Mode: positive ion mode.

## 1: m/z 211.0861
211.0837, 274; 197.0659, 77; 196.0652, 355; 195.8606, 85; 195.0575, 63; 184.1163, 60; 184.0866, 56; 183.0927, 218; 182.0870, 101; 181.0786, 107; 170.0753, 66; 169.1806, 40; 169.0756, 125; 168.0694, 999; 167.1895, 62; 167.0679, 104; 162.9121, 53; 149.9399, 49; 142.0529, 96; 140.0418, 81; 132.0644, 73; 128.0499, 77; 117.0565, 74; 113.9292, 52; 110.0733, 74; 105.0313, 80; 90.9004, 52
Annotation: Ion formula C13H11N2O+; adduct and structure open. This scan alone may not settle the call. Elutes at 92 s.

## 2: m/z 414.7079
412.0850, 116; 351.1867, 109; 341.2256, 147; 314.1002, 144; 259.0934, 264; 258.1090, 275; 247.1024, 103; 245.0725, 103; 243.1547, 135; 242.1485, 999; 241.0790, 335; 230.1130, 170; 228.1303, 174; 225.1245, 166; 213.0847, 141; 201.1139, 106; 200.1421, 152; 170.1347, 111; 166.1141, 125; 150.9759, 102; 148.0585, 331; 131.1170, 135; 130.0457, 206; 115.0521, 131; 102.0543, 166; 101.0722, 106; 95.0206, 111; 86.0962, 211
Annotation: Fragments with one fitting formula: 102.0543 C4H8NO2+, 86.0962 C5H12N+. Commonly read as 86.0962 (leucine or isoleucine immonium), though other structures fit. Elutes at 186 s.

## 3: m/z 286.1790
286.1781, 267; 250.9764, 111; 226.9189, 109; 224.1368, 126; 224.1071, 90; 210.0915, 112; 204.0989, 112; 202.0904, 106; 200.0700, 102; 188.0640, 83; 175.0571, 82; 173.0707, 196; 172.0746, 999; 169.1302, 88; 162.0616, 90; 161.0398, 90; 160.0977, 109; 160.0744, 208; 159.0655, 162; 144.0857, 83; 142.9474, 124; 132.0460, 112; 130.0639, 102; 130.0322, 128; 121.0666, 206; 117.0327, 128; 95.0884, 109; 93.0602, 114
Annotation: Best ion formula, uncertain: C18H24NO2+. Much of the strong signal is not assigned to this ion. Elutes at 300 s.

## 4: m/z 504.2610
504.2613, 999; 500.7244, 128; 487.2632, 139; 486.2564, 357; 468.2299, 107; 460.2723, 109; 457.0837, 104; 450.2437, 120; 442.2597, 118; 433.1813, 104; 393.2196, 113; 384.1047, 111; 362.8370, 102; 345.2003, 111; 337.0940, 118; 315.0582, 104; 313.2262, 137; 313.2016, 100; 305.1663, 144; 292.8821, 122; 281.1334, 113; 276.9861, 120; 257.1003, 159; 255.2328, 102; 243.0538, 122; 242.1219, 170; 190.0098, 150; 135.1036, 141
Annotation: Mass differences fit CO2 to 460.2723. Elutes at 306 s.

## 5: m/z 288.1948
288.1909, 79; 271.1922, 198 C18H25NO+•; 270.2525, 66; 270.1836, 581 C18H24NO+; 269.1328, 67; 212.1068, 69; 199.0958, 234; 198.0906, 209; 197.0696, 72; 193.0193, 66; 186.0938, 107; 185.0812, 93; 184.0729, 258; 173.0779, 95; 172.0755, 574 C11H10NO+; 171.0634, 78; 167.1122, 92; 160.0738, 212; 159.0675, 999 C10H9NO+•; 158.0587, 116 C10H8NO+; 145.0513, 155 C9H7NO+•; 144.0404, 69; 131.0702, 98; 130.0648, 179 C9H8N+; 124.1192, 67; 120.0412, 103; 118.0931, 79; 62.9294, 93
Annotation: Ion formula C18H26NO2+; adduct and structure open. Class: Quinolines and derivatives. This scan alone may not settle the call. (p = 0.91). Elutes at 316 s.

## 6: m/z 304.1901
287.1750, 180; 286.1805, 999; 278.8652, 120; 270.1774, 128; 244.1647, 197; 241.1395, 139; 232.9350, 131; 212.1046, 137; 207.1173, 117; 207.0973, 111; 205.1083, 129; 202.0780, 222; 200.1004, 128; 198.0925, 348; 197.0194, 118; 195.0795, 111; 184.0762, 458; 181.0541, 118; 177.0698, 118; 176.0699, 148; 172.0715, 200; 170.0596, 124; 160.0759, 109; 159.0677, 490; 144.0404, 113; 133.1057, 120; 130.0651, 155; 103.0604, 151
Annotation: Mass differences fit H2O to 286.1805. Fragments with one fitting formula: 130.0651 C9H8N+. Commonly read as 130.0651 (indole methylene), though other structures fit. Elutes at 330 s.

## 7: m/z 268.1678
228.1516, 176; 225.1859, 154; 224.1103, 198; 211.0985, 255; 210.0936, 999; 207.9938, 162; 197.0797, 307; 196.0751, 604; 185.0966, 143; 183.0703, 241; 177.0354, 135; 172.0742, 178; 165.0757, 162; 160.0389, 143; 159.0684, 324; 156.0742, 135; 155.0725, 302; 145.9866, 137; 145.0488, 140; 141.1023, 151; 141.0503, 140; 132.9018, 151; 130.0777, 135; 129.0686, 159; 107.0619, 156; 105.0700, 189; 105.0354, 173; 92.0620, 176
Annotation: Ion formula C18H22NO+; adduct and structure open. This scan alone may not settle the call. Much of the strong signal is not assigned to this ion. Elutes at 352 s.

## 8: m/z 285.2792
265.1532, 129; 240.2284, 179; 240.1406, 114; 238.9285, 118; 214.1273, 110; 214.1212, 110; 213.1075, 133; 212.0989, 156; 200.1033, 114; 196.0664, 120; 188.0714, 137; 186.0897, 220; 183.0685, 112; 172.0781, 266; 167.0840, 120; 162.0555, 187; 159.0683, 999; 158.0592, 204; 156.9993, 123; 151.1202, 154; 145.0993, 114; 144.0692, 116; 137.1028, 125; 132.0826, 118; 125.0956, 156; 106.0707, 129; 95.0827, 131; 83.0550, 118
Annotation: Best ion formula, uncertain: C18H37O2+. Much of the strong signal is not assigned to this ion. Elutes at 385 s.

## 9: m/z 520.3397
517.3628, 71; 484.2976, 79; 453.9448, 88; 424.9797, 87; 404.9339, 75; 404.1622, 78; 402.9603, 94; 390.0926, 77; 359.2492, 72; 337.1929, 71; 321.1991, 87; 291.1568, 81; 287.8423, 69; 285.1742, 74; 281.2337, 100; 279.1902, 71; 252.1556, 96; 204.9575, 82; 185.0791, 147; 184.0731, 999 C5H15NO4P+; 179.0909, 66; 173.0981, 77; 166.1167, 85; 163.0261, 71; 136.9305, 85; 124.9986, 143 C2H6O4P+; 86.0964, 85 C5H12N+; 70.9753, 107
Annotation: Likely formula C26H50NO7P ([M+H]+, ion C26H51NO7P+). Class: Glycerophospholipids. (p = 0.72). Elutes at 390 s.

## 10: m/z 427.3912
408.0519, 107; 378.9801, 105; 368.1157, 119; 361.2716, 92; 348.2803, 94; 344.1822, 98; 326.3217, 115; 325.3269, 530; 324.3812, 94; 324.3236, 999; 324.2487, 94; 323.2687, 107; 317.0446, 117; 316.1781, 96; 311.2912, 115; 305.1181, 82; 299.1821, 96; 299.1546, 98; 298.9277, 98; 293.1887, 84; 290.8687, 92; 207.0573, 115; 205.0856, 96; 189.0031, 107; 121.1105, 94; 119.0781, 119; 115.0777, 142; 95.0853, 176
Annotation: Best ion formula, uncertain: C25H51N2O3+. Much of the strong signal is not assigned to this ion. Elutes at 411 s.

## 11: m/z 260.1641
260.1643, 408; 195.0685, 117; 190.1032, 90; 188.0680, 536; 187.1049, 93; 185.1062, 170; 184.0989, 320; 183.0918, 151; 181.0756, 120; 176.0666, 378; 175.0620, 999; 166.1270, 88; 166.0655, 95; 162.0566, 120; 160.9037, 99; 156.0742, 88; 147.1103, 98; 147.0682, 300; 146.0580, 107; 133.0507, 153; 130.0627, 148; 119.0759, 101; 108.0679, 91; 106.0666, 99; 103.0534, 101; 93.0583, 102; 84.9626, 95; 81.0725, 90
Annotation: Tentatively 2-heptyl-3-hydroxy-4(1H)-Quinolone, CCCCCCCc1nc2ccccc2c(O)c1O or a related isomer (C16H21NO2, [M+H]+). Much of the strong signal is not assigned to this ion. Elutes at 428 s.

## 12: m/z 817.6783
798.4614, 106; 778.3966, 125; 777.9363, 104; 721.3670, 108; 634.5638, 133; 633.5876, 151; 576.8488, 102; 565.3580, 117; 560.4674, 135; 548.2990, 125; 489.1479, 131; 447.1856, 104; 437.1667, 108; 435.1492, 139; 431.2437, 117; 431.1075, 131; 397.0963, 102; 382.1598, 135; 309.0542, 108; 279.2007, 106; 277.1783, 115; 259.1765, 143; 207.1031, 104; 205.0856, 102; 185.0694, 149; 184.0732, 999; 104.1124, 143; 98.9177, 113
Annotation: Tentatively the lipid PC O-38:2 (C46H90NO7P, [M+NH4]+). Elutes at 436 s.

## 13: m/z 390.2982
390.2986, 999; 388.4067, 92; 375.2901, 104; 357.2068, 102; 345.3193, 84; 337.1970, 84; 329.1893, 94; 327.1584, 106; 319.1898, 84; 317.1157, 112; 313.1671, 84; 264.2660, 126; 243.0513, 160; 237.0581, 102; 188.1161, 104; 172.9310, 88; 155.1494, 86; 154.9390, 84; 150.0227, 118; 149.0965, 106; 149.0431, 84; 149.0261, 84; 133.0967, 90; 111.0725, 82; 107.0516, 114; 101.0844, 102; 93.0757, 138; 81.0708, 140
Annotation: Best ion formula, uncertain: C22H41NNaO3+. Another ion of the same compound would help confirm this. Elutes at 448 s.

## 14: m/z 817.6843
817.6721, 110 C46H94N2O7P+ (precursor); 797.0073, 88; 697.9365, 97; 674.6328, 89; 643.2409, 97; 633.5669, 134; 631.7429, 101; 567.0276, 80; 538.2453, 75; 535.9788, 86; 531.2264, 88; 527.1294, 89; 511.2863, 81; 479.1454, 97; 407.2453, 88; 397.1320, 115; 386.8293, 109; 367.2391, 86; 360.1315, 81; 323.2151, 94; 316.9561, 88; 281.1305, 81; 274.0993, 75; 185.0759, 164; 184.0728, 999 C5H15NO4P+; 164.9429, 129; 142.1312, 112; 76.9628, 85
Annotation: Probably PC O-38:2, C46H90NO7P, as [M+NH4]+. This scan alone may not settle the call. (p = 0.70). Elutes at 457 s.

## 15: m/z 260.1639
260.1625, 914 C16H22NO2+ (precursor); 228.1244, 81; 206.0916, 101; 205.0912, 78; 202.0885, 95; 189.0839, 83; 188.0680, 306; 183.0953, 79; 177.0670, 78; 176.0630, 237; 175.0629, 999 C10H9NO2+•; 169.0889, 86; 165.0348, 115; 159.0749, 106; 158.0596, 83 C10H8NO+; 147.0679, 576 C9H9NO+•; 146.0592, 529 C9H8NO+; 143.0854, 79 C11H11+; 141.0419, 85; 139.8324, 106; 136.9212, 78; 132.0849, 101; 130.0656, 148 C9H8N+; 119.0702, 115; 105.0292, 98; 104.0516, 85; 93.0602, 97; 68.9387, 95
Annotation: [M+H]+ of C16H21NO2; probably 2-heptyl-3-hydroxy-4(1H)-Quinolone, CCCCCCCc1nc2ccccc2c(O)c1O or a near isomer. Class: Quinolines and derivatives. (p = 0.74). Elutes at 459 s.
Candidates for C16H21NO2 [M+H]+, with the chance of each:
2-heptyl-3-hydroxy-4(1H)-Quinolone, CCCCCCCc1nc2ccccc2c(O)c1O 0.43
not listed 0.57

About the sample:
Species: Pseudomonas aeruginosa
Acquired on: maXis
Strain: PACF09
Treatment: bicarbonate
Project: Bicarbonate and Pseudomonas 3D
